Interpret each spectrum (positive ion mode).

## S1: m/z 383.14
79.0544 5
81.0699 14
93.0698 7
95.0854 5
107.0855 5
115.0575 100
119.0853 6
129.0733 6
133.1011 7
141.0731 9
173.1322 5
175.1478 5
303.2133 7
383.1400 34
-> Small ions: 173.1322 C13H17+, 119.0853 C9H11+, 107.0855 C8H11+, 93.0698 C7H9+, 81.0699 C6H9+. Observed at 8.8 min.

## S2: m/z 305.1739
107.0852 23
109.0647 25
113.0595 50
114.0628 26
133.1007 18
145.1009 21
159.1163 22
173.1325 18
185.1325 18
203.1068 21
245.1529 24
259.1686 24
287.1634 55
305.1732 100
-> Small ions: 173.1325 C13H17+, 159.1163 C12H15+, 113.0595 C6H9O2+, 109.0647 C7H9O+, 107.0852 C8H11+. Observed at 8.8 min.

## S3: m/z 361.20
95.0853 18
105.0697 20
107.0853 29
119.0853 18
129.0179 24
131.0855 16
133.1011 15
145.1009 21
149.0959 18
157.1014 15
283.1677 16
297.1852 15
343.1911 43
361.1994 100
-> Small ions: 157.1014 C12H13+, 149.0959 C10H13O+, 131.0855 C10H11+, 129.0179 C5H5O4+, 119.0853 C9H11+, 107.0853 C8H11+, 105.0697 C8H9+, 95.0853 C7H11+. Observed at 8.8 min.

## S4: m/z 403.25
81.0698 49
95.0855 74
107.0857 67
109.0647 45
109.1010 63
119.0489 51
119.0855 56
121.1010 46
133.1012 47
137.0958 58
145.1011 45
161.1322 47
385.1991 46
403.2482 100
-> Small ions: 161.1322 C12H17+, 137.0958 C9H13O+, 121.1010 C9H13+, 119.0855 C9H11+, 109.1010 C8H13+, 109.0647 C7H9O+, 107.0857 C8H11+, 95.0855 C7H11+, 81.0698 C6H9+. Observed at 8.9 min.

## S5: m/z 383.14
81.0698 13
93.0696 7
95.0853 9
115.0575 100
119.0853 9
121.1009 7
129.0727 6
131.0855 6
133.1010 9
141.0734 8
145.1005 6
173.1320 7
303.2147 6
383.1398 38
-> Small ions: 173.1320 C13H17+, 131.0855 C10H11+, 121.1009 C9H13+, 119.0853 C9H11+, 95.0853 C7H11+, 93.0696 C7H9+, 81.0698 C6H9+. Observed at 9.0 min.

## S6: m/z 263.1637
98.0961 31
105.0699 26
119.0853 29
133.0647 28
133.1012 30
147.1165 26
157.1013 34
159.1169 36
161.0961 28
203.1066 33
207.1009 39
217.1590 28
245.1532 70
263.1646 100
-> Small ions: 159.1169 C12H15+, 157.1013 C12H13+, 147.1165 C11H15+, 119.0853 C9H11+, 105.0699 C8H9+, 98.0961 C6H12N+. Observed at 9.0 min.

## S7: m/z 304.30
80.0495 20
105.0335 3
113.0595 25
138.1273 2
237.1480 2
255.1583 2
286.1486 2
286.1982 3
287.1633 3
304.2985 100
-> Small ions: 138.1273 C9H16N+, 80.0495 C5H6N+. Observed at 9.1 min.

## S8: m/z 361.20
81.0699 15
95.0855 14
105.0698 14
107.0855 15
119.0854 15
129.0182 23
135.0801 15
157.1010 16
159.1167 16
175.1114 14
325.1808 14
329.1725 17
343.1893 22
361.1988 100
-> Small ions: 159.1167 C12H15+, 157.1010 C12H13+, 135.0801 C9H11O+, 129.0182 C5H5O4+, 119.0854 C9H11+, 107.0855 C8H11+, 105.0698 C8H9+, 95.0855 C7H11+, 81.0699 C6H9+. Observed at 9.1 min.

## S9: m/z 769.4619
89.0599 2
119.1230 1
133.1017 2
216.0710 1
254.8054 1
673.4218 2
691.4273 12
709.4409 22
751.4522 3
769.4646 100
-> Small ions: 89.0599 C4H9O2+. Observed at 9.3 min.

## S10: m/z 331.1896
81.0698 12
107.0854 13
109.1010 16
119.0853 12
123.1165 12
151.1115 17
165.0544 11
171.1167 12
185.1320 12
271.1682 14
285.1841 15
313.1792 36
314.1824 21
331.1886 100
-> Small ions: 171.1167 C13H15+, 151.1115 C10H15O+, 123.1165 C9H15+, 119.0853 C9H11+, 109.1010 C8H13+, 107.0854 C8H11+, 81.0698 C6H9+. Observed at 9.5 min.

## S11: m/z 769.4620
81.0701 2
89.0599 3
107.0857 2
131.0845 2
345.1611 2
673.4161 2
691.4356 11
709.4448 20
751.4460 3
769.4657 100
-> Small ions: 107.0857 C8H11+, 89.0599 C4H9O2+, 81.0701 C6H9+. Observed at 9.5 min.

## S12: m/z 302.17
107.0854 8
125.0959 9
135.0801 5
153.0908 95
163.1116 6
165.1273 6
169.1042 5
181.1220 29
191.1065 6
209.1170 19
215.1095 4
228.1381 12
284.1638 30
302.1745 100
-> Small ions: 153.0908 C9H13O2+, 135.0801 C9H11O+, 125.0959 C8H13O+, 107.0854 C8H11+. Observed at 9.6 min.

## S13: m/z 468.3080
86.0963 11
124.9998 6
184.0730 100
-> Small ions: 86.0963 C5H12N+. Observed at 9.6 min.

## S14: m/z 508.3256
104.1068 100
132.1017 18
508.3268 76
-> Small ions: 132.1017 C6H14NO2+, 104.1068 C5H14NO+. Commonly read as 104.1068 (choline), though other structures fit. Observed at 9.6 min.

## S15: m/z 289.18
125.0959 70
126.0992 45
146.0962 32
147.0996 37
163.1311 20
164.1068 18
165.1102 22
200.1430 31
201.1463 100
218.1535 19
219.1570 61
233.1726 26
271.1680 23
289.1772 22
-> Small ions: 125.0959 C8H13O+. Observed at 9.7 min.
